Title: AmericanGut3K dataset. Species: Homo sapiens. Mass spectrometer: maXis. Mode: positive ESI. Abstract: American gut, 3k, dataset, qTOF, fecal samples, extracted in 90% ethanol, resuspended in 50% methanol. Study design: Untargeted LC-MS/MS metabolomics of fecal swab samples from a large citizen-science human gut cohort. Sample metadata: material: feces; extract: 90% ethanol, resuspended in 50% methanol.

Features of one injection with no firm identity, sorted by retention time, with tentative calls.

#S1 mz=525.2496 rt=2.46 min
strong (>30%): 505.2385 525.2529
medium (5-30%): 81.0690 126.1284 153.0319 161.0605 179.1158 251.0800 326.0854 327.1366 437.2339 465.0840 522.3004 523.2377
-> By mass alone: 126.1284 C8H16N+, 81.0690 C6H9+. No formula scored well. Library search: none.

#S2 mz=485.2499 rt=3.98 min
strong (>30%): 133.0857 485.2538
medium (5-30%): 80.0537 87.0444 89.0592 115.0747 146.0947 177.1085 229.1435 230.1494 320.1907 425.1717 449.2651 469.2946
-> By mass alone: 89.0592 C4H9O2+, 87.0444 C4H7O2+. No formula scored well. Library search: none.

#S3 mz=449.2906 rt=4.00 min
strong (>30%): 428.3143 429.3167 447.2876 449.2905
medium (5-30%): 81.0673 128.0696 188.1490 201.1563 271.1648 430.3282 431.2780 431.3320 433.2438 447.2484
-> Neutral losses: H2O to 431.2780. No formula scored well. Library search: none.

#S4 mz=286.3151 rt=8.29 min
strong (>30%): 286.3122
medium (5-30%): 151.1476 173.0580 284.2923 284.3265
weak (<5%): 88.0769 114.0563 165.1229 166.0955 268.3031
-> Neutral losses: H2O to 268.3031. No formula scored well. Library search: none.

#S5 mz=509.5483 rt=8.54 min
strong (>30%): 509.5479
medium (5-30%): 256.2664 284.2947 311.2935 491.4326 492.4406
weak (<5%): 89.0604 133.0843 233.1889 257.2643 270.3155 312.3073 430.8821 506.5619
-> Ion formula probably C34H70NO+. The selected precursor is its M+1 isotope peak.

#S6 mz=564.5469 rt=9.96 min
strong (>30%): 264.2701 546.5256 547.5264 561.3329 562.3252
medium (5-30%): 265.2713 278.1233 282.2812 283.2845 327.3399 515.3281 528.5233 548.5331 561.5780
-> Neutral losses: 2 H2O to 528.5233. No formula scored well. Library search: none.
